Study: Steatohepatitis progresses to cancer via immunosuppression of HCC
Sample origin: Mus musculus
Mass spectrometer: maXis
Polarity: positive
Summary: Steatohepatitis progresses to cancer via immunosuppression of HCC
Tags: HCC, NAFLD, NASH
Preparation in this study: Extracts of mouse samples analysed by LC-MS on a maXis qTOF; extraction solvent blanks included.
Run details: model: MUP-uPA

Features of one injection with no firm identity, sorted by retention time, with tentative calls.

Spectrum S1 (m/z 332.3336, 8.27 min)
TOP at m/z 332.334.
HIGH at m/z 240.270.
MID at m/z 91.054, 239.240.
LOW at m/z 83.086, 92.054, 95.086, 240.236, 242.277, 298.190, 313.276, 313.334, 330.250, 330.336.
[M]+ of C23H42N; a weak lead is Benzyl-dimethyl-tetradecylammonium, CCCCCCCCCCCCCC[N+](C)(C)Cc1ccccc1 or something close to it. Class: Benzene and substituted derivatives.
Possible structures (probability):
- Benzyl-dimethyl-tetradecylammonium, CCCCCCCCCCCCCC[N+](C)(C)Cc1ccccc1 as [M]+: 0.58
- N-benzylhexadecan-1-amine, CCCCCCCCCCCCCCCCNCc1ccccc1 as [M+H]+: 0.05
- Piptamine(antibiotic), CCCCCCCCCCCCCCCN(C)Cc1ccccc1 as [M+H]+: 0.04
- not listed: 0.33
Annotated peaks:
- m/z 332.334 precursor
- m/z 240.270 C16H34N+
- m/z 95.086 C7H11+
- m/z 91.054 C7H7+
- m/z 83.086 C6H11+

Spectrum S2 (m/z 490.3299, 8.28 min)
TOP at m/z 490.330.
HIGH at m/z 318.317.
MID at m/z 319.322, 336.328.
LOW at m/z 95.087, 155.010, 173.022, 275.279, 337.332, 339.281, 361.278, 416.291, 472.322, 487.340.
Probably LPE O-20:3, C25H48NO6P, as [M+H]+.
Annotated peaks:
- m/z 490.330 precursor
- m/z 472.322 C25H47NO5P+
- m/z 416.291 C22H43NO4P+
- m/z 361.278 C23H37O3+
- m/z 336.328 C22H42NO+
- m/z 318.317 C22H40N+
- m/z 173.022 C3H10O6P+
- m/z 155.010 C3H8O5P+
- m/z 95.087 C7H11+

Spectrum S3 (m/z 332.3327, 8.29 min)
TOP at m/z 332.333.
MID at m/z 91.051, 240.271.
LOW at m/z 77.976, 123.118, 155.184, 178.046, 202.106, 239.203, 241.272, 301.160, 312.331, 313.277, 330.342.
[M]+ of C23H42N; a weak lead is Benzyl-dimethyl-tetradecylammonium, CCCCCCCCCCCCCC[N+](C)(C)Cc1ccccc1 or something close to it. Class: Benzene and substituted derivatives. This scan alone may not settle the call.
Possible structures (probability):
- Benzyl-dimethyl-tetradecylammonium, CCCCCCCCCCCCCC[N+](C)(C)Cc1ccccc1 as [M]+: 0.54
- N-benzylhexadecan-1-amine, CCCCCCCCCCCCCCCCNCc1ccccc1 as [M+H]+: 0.03
- not listed: 0.43
Annotated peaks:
- m/z 332.333 precursor
- m/z 240.271 C16H34N+
- m/z 123.118 C9H15+

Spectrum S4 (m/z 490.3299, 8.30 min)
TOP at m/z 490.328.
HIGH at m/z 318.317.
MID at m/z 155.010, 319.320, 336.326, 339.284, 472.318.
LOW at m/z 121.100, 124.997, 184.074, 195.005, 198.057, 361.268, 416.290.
Tentatively the lipid LPE O-20:3 (C25H48NO6P, [M+H]+).
Annotated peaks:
- m/z 490.328 precursor
- m/z 472.318 C25H47NO5P+
- m/z 416.290 C22H43NO4P+
- m/z 336.326 C22H42NO+
- m/z 318.317 C22H40N+
- m/z 195.005 C5H8O6P+
- m/z 184.074 C5H15NO4P+
- m/z 155.010 C3H8O5P+
- m/z 121.100 C9H13+

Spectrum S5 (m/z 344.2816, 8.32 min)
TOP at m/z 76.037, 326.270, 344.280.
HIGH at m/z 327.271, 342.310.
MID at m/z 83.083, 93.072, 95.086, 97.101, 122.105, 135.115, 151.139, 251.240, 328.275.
The ion is C19H38NO4+.

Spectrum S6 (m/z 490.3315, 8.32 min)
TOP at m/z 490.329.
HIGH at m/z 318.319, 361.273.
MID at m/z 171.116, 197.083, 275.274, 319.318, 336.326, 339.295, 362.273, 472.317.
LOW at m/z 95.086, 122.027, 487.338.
Likely formula C25H48NO6P ([M+H]+, ion C25H49NO6P+). Class: Glycerophospholipids. This scan alone may not settle the call.
Annotated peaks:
- m/z 490.329 precursor
- m/z 472.317 C25H47NO5P+
- m/z 362.273 C22H36NO3+
- m/z 361.273 C23H37O3+
- m/z 336.326 C22H42NO+
- m/z 318.319 C22H40N+
- m/z 275.274 C20H35+
- m/z 171.116 C13H15+
- m/z 95.086 C7H11+

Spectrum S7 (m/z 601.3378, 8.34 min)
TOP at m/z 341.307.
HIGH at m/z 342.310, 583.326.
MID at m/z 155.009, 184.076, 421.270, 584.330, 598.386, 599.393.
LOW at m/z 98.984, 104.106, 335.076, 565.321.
Probably LPI 18:0, C27H53O12P, as [M+H]+.
Annotated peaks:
- m/z 583.326 C27H52O11P+
- m/z 421.270 C21H42O6P+
- m/z 341.307 C21H41O3+
- m/z 335.076 C9H20O11P+
- m/z 98.984 H4O4P+

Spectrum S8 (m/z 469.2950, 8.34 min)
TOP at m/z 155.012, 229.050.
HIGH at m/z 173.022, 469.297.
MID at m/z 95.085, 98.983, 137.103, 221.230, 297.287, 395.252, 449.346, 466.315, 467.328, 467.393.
Probably LPG O-16:1, C22H45O8P, as [M+H]+.
Annotated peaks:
- m/z 469.297 precursor
- m/z 173.022 C3H10O6P+
- m/z 98.983 H4O4P+
- m/z 95.085 C7H11+

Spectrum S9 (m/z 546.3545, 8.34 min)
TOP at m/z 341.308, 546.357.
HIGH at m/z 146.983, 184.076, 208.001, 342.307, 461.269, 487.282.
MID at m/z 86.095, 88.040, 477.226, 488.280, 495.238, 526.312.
Probably LPC 18:0, C26H54NO7P, as [M+Na]+.
Annotated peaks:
- m/z 546.357 precursor
- m/z 488.280 C22H44NNaO7P+
- m/z 487.282 C23H45NaO7P+
- m/z 341.308 C21H41O3+
- m/z 88.040 C3H6NO2+
- m/z 86.095 C5H12N+

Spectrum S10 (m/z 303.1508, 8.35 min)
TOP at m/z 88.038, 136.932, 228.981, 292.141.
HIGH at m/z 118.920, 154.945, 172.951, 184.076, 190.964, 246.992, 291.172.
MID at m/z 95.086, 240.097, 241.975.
Low-mass fragments fit 88.038 C3H6NO2+. No formula scored well. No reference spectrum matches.

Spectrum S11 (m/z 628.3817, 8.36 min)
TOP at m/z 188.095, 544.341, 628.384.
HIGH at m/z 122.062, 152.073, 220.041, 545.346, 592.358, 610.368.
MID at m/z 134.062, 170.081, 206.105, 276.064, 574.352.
Precursor loses H2O to 610.368, 2 H2O to 592.358, 3 H2O to 574.352. Ranked ion formulas (unconfirmed): C31H54N3O10+, score 0.29. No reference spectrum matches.

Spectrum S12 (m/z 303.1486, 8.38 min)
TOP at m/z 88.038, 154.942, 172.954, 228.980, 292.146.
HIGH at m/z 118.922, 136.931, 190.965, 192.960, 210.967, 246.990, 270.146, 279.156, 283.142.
Precursor loses HF to 283.142. Low-mass fragments fit 88.038 C3H6NO2+. No formula scored well. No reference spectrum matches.

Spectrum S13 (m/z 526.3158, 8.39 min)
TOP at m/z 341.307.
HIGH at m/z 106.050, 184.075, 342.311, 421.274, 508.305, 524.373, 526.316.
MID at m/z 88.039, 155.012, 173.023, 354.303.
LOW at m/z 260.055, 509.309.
Probably LPS 18:0, C24H48NO9P, as [M+H]+.
Annotated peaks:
- m/z 526.316 precursor
- m/z 508.305 C24H47NO8P+
- m/z 421.274 C21H42O6P+
- m/z 354.303 C21H40NO3+
- m/z 341.307 C21H41O3+
- m/z 106.050 C3H8NO3+
- m/z 88.039 C3H6NO2+

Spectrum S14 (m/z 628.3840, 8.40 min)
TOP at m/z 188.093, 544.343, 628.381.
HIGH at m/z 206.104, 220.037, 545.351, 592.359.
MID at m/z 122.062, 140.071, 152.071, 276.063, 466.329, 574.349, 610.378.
Precursor loses H2O to 610.378, 3 H2O to 574.349, C6H10O5 to 466.329. No formula scored well. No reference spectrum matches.

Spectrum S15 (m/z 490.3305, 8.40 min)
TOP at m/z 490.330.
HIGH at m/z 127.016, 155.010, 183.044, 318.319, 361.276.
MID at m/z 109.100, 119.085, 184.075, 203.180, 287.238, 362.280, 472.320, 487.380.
Tentatively the lipid LPE O-20:3 (C25H48NO6P, [M+H]+). This scan alone may not settle the call.
Annotated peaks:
- m/z 490.330 precursor
- m/z 472.320 C25H47NO5P+
- m/z 361.276 C23H37O3+
- m/z 318.319 C22H40N+
- m/z 203.180 C15H23+
- m/z 155.010 C3H8O5P+
- m/z 127.016 C2H8O4P+
- m/z 119.085 C9H11+
- m/z 109.100 C8H13+

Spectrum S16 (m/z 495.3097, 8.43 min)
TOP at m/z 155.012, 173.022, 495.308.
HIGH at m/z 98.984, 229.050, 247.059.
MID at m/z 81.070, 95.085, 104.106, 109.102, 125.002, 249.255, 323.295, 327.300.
Probably LPG O-18:2, C24H47O8P, as [M+H]+.
Annotated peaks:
- m/z 495.308 precursor
- m/z 323.295 C21H39O2+
- m/z 125.002 C2H6O4P+
- m/z 109.102 C8H13+
- m/z 98.984 H4O4P+
- m/z 95.085 C7H11+
- m/z 81.070 C6H9+

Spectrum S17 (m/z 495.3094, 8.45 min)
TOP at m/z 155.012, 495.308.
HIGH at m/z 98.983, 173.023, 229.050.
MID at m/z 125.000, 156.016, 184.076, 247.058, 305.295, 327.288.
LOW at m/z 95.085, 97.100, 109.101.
Likely formula C24H47O8P ([M+H]+, ion C24H48O8P+). Class: Glycerophospholipids.
Annotated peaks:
- m/z 495.308 precursor
- m/z 327.288 C20H39O3+
- m/z 247.058 C6H16O8P+
- m/z 125.000 C2H6O4P+
- m/z 109.101 C8H13+
- m/z 95.085 C7H11+

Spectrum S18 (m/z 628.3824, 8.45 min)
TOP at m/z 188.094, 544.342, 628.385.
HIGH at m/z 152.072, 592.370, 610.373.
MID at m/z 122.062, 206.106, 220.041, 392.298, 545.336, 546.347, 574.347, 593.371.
Ion formula probably C29H59NO11P+. Another ion of the same compound would help confirm this.
Annotated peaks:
- m/z 628.385 precursor
- m/z 610.373 C29H57NO10P+
- m/z 574.347 C29H53NO8P+
- m/z 544.342 C28H51NO7P+
- m/z 392.298 C20H43NO4P+
- m/z 188.094 C8H14NO4+
- m/z 152.072 C8H10NO2+
- m/z 122.062 C7H8NO+

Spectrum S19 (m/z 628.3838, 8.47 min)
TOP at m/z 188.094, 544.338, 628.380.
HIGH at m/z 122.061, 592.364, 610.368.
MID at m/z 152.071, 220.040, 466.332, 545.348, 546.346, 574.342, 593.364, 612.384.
Precursor loses 2 H2O to 592.364, C6H10O5 to 466.332. No formula scored well. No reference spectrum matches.

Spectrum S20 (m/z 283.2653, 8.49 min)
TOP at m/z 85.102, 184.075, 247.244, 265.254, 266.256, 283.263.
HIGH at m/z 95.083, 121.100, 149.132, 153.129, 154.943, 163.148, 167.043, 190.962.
Precursor loses H2O to 265.254, 2 H2O to 247.244. Low-mass fragments fit 85.102 C6H13+. No formula scored well. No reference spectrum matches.

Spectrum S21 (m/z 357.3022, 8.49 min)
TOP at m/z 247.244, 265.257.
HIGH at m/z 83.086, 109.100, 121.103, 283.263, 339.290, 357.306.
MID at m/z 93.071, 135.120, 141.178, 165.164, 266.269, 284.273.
The ion is C21H41O4+.
Annotated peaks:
- m/z 339.290 C21H39O3+
- m/z 283.263 C18H35O2+
- m/z 247.244 C18H31+
- m/z 165.164 C12H21+
- m/z 121.103 C9H13+
- m/z 109.100 C8H13+
- m/z 93.071 C7H9+
- m/z 83.086 C6H11+

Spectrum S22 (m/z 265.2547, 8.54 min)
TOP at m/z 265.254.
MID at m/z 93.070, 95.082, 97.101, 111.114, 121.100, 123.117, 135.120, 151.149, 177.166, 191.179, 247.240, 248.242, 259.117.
The ion is C18H33O+.

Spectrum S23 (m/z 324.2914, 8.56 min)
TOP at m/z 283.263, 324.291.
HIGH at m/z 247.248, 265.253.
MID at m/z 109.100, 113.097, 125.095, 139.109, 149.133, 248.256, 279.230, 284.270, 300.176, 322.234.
Ion formula probably C20H38NO2+.
Annotated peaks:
- m/z 324.291 precursor
- m/z 283.263 C18H35O2+
- m/z 265.253 C18H33O+
- m/z 149.133 C11H17+
- m/z 113.097 C7H13O+

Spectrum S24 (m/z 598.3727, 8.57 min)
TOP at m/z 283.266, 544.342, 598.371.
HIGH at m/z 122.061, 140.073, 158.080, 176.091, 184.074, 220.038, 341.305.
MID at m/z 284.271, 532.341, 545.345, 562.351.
Precursor loses 2 H2O to 562.351, 3 H2O to 544.342. No formula scored well. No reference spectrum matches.

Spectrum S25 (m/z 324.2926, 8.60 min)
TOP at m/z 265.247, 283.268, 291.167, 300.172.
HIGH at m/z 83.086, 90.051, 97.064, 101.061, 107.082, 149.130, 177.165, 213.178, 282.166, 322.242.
Low-mass fragments fit 83.086 C6H11+. No formula scored well. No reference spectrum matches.

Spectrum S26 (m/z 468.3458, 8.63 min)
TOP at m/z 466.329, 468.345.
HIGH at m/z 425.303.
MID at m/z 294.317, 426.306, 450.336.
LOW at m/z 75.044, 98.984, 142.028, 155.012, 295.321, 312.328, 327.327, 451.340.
The ion is C23H51NO6P+. Class: Glycerophospholipids.
Annotated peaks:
- m/z 468.345 precursor
- m/z 450.336 C23H49NO5P+
- m/z 425.303 C21H46O6P+
- m/z 327.327 C21H43O2+
- m/z 312.328 C20H42NO+
- m/z 294.317 C20H40N+
- m/z 142.028 C2H9NO4P+
- m/z 98.984 H4O4P+
- m/z 75.044 C3H7O2+

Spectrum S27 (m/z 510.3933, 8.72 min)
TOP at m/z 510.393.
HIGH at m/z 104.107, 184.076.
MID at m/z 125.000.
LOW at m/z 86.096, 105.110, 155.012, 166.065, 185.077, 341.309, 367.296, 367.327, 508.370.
Probably LPC O-18:0, C26H56NO6P, as [M+H]+.
Annotated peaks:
- m/z 510.393 precursor
- m/z 125.000 C2H6O4P+
- m/z 104.107 C5H14NO+
- m/z 86.096 C5H12N+

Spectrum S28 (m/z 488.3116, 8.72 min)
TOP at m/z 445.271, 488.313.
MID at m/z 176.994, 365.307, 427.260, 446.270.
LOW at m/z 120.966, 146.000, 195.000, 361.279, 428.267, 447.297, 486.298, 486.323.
Tentatively the lipid LPE O-18:1 (C23H48NO6P, [M+Na]+).
Annotated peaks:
- m/z 488.313 precursor
- m/z 446.270 C20H42NNaO6P+
- m/z 445.271 C21H43NaO6P+
- m/z 427.260 C21H41NaO5P+

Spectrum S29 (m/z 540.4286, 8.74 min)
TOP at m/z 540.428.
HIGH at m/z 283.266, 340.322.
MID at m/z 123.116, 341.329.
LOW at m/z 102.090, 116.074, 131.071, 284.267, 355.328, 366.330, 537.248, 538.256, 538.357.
Likely formula C31H57NO6 ([M+H]+, ion C31H58NO6+). Class: Fatty Acyls.
Possible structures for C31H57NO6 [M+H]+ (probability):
- CCCCCCCCCCCCCCCC(=O)OCCN1C(C)(C)CC(OC(=O)CCC(=O)O)CC1(C)C (in silico): 0.23
- not listed: 0.77
Annotated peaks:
- m/z 540.428 precursor
- m/z 340.322 C21H42NO2+
- m/z 283.266 C18H35O2+
- m/z 131.071 C6H11O3+
- m/z 123.116 C9H15+
